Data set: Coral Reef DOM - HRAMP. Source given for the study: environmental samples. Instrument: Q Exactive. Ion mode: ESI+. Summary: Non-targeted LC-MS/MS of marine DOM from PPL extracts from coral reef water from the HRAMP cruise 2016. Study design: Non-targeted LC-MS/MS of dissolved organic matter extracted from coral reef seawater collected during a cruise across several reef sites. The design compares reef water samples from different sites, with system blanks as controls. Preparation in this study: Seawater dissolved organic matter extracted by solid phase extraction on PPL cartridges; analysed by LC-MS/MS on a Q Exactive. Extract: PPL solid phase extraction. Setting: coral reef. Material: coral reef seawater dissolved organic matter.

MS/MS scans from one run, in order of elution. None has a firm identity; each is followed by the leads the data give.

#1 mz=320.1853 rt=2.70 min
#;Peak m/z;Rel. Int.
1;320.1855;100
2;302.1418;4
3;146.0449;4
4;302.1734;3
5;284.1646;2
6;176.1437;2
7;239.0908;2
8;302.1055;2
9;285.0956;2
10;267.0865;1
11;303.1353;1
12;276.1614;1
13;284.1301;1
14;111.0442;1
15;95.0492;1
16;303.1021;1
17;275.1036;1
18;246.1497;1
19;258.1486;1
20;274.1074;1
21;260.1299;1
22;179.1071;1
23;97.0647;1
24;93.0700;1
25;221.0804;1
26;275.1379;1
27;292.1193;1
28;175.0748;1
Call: Low-mass fragments fit 146.0449 C5H8NO4+, 111.0442 C6H7O2+, 97.0647 C6H9O+, 95.0492 C6H7O+, 93.0700 C7H9+.

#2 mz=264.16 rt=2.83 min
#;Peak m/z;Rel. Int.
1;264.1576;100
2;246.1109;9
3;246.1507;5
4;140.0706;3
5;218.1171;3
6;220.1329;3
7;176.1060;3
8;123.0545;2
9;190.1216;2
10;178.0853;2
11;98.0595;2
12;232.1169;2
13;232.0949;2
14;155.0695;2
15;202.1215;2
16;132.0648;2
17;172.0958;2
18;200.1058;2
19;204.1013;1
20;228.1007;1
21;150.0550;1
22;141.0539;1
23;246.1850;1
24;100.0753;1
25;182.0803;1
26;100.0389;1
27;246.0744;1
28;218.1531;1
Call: Low-mass fragments fit 140.0706 C7H10NO2+, 100.0389 C4H6NO2+.

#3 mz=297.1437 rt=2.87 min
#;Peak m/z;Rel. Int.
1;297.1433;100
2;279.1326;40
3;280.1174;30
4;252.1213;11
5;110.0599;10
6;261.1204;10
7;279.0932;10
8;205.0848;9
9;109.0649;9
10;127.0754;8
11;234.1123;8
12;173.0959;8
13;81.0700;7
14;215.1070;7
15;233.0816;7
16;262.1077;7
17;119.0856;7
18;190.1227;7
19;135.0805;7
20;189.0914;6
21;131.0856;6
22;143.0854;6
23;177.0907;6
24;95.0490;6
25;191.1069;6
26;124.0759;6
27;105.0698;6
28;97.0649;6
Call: Low-mass fragments fit 143.0854 C11H11+, 135.0805 C9H11O+, 131.0856 C10H11+, 127.0754 C7H11O2+, 124.0759 C7H10NO+, 119.0856 C9H11+, 110.0599 C6H8NO+, 109.0649 C7H9O+, 105.0698 C8H9+, 97.0649 C6H9O+, 95.0490 C6H7O+, 81.0700 C6H9+.

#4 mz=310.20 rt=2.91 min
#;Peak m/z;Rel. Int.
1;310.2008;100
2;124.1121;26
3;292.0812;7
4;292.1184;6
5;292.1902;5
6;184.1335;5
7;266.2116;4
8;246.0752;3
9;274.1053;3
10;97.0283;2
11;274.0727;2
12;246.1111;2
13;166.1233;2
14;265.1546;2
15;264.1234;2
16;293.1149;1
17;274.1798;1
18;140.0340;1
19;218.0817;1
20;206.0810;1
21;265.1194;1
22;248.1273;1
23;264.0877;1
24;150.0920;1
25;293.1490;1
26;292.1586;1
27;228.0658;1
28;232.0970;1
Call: Low-mass fragments fit 166.1233 C10H16NO+, 124.1121 C8H14N+, 97.0283 C5H5O2+.

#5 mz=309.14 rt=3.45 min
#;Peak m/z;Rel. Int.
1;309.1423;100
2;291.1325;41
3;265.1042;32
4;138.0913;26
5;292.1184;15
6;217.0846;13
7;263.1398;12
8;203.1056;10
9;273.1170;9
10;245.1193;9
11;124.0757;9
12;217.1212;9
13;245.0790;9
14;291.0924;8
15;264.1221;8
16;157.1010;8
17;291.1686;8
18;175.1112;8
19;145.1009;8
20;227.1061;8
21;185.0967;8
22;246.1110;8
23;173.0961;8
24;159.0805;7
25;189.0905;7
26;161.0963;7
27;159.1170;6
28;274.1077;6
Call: Probably not a sample metabolite as such: calcium adduct ion, CaC10H27N3O3S+.

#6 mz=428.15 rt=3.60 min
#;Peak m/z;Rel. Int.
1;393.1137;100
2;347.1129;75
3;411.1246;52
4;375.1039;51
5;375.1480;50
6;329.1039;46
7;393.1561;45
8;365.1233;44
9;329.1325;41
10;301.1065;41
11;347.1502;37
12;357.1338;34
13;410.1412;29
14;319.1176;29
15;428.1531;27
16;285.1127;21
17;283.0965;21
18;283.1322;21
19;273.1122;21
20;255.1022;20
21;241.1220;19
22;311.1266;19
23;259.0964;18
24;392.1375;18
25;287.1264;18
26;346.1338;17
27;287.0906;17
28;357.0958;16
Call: No confident match or formula.

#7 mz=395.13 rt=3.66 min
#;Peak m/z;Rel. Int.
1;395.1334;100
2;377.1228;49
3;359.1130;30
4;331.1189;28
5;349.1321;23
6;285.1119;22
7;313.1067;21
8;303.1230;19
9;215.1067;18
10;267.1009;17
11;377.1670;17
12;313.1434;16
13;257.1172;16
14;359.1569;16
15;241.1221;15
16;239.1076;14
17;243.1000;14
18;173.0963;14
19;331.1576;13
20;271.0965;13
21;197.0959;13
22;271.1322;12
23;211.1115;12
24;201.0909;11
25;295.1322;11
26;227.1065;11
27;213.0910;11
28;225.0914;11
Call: Unassigned.

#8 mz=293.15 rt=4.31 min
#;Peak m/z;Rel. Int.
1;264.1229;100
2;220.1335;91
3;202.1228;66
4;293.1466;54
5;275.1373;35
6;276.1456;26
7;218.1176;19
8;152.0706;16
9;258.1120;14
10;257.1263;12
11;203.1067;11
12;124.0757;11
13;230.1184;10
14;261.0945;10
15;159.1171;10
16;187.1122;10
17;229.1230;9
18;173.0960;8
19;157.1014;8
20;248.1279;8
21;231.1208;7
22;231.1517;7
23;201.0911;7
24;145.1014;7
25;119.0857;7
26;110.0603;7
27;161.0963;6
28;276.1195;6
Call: Low-mass fragments fit 159.1171 C12H15+, 157.1014 C12H13+, 152.0706 C8H10NO2+, 145.1014 C11H13+, 124.0757 C7H10NO+, 119.0857 C9H11+, 110.0603 C6H8NO+.

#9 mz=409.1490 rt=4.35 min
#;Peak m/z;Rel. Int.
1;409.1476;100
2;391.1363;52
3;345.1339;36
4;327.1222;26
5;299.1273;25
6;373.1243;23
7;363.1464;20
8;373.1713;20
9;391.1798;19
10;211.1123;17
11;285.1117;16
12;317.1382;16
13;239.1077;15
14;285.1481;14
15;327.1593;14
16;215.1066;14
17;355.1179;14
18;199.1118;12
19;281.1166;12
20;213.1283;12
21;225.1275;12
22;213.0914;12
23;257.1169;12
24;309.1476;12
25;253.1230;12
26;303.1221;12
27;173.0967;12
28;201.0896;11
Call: No confident match or formula.

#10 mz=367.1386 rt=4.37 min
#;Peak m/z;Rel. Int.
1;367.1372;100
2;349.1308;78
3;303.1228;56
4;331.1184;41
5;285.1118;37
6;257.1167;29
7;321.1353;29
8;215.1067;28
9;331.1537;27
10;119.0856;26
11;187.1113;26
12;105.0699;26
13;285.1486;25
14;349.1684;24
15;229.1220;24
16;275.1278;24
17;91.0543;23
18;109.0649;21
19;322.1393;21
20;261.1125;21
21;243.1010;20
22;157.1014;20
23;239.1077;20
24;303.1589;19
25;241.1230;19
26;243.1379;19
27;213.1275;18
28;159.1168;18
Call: Low-mass fragments fit 159.1168 C12H15+, 157.1014 C12H13+, 119.0856 C9H11+, 109.0649 C7H9O+, 105.0699 C8H9+, 91.0543 C7H7+. Often a marker: 91.0543 (benzyl or tropylium); isomers are possible.

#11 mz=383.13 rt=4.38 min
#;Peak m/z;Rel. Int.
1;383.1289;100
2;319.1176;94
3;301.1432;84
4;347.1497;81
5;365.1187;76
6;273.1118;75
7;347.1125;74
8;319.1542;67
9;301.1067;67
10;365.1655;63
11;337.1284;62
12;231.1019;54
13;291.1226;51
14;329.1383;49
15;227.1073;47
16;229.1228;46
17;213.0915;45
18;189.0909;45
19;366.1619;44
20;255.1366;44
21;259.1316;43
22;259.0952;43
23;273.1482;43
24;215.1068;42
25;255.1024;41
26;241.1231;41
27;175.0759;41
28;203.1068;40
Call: Probably not a sample metabolite as such: calcium adduct ion, CaC18H28O4Cl+.

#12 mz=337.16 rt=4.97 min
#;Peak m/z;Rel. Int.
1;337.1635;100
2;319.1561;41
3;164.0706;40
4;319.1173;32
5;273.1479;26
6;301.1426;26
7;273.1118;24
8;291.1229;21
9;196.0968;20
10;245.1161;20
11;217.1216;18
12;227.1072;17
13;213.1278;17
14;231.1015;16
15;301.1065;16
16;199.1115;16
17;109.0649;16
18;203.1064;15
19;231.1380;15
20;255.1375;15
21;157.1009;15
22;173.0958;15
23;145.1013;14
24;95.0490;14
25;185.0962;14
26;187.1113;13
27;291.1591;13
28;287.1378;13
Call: Probably not a sample metabolite as such: calcium adduct ion, CaC13H31NO4S+.

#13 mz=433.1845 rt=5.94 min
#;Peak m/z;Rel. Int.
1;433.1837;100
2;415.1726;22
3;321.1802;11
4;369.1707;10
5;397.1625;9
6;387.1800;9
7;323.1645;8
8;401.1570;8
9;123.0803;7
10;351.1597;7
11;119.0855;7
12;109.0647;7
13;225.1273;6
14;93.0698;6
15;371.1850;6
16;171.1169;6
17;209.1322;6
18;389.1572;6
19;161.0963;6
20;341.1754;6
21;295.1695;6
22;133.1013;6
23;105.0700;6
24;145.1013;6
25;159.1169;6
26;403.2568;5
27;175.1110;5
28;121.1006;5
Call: Low-mass fragments fit 171.1169 C13H15+, 159.1169 C12H15+, 145.1013 C11H13+, 133.1013 C10H13+, 123.0803 C8H11O+, 121.1006 C9H13+, 119.0855 C9H11+, 109.0647 C7H9O+, 105.0700 C8H9+, 93.0698 C7H9+.

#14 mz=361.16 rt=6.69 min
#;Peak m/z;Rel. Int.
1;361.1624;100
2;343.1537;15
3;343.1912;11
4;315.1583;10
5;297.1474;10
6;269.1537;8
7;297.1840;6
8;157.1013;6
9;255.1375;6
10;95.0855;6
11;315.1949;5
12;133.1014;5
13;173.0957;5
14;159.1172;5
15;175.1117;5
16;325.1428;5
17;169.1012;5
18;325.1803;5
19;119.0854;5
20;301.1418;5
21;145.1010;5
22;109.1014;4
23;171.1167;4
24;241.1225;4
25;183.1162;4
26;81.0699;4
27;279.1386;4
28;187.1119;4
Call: Probably not a sample metabolite as such: calcium adduct ion, CaC15H31NO4S+.

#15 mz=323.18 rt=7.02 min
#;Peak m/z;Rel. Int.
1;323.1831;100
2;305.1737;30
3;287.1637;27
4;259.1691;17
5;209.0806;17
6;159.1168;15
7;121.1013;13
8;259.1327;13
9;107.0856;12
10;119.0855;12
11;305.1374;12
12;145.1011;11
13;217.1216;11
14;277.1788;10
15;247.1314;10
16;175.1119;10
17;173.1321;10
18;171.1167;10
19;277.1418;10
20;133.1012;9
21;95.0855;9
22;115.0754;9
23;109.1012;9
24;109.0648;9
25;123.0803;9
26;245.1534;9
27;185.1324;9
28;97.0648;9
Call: Low-mass fragments fit 173.1321 C13H17+, 171.1167 C13H15+, 159.1168 C12H15+, 145.1011 C11H13+, 133.1012 C10H13+, 123.0803 C8H11O+, 121.1013 C9H13+, 119.0855 C9H11+, 115.0754 C6H11O2+, 109.1012 C8H13+, 109.0648 C7H9O+, 107.0856 C8H11+, 97.0648 C6H9O+, 95.0855 C7H11+.

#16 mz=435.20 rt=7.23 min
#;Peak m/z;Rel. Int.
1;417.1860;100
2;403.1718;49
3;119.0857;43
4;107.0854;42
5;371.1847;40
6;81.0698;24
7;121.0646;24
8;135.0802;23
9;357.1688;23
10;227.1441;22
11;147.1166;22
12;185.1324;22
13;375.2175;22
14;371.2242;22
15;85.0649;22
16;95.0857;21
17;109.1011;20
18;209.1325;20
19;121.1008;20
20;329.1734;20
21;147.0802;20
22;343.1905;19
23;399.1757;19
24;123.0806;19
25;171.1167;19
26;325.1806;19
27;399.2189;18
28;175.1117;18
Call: Low-mass fragments fit 171.1167 C13H15+, 147.1166 C11H15+, 135.0802 C9H11O+, 123.0806 C8H11O+, 121.1008 C9H13+, 121.0646 C8H9O+, 119.0857 C9H11+, 109.1011 C8H13+, 107.0854 C8H11+, 95.0857 C7H11+, 85.0649 C5H9O+, 81.0698 C6H9+.

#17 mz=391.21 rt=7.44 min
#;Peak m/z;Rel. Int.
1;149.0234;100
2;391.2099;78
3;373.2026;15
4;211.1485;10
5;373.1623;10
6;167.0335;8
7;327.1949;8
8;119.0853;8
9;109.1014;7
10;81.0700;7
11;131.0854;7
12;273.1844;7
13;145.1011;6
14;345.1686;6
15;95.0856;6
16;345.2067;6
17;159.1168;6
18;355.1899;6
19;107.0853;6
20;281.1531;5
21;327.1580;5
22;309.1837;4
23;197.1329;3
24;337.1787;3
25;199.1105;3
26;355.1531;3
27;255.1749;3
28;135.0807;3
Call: Low-mass fragments fit 159.1168 C12H15+, 145.1011 C11H13+, 131.0854 C10H11+, 119.0853 C9H11+, 109.1014 C8H13+, 107.0853 C8H11+, 95.0856 C7H11+, 81.0700 C6H9+.

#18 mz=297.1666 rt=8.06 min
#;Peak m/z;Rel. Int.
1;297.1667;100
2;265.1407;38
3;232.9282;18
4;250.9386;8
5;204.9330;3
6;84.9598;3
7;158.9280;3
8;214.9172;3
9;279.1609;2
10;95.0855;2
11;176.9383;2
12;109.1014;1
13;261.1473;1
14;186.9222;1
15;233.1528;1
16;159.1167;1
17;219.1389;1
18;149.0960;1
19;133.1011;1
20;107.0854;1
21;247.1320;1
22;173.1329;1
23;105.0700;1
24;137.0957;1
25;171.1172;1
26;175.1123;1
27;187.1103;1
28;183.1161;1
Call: Low-mass fragments fit 95.0855 C7H11+.

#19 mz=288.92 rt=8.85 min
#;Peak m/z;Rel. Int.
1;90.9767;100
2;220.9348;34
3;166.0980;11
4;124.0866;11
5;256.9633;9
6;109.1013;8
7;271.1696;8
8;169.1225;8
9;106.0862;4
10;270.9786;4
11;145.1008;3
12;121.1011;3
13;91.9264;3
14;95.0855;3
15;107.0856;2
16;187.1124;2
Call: Likely inorganic or metal-containing ion.
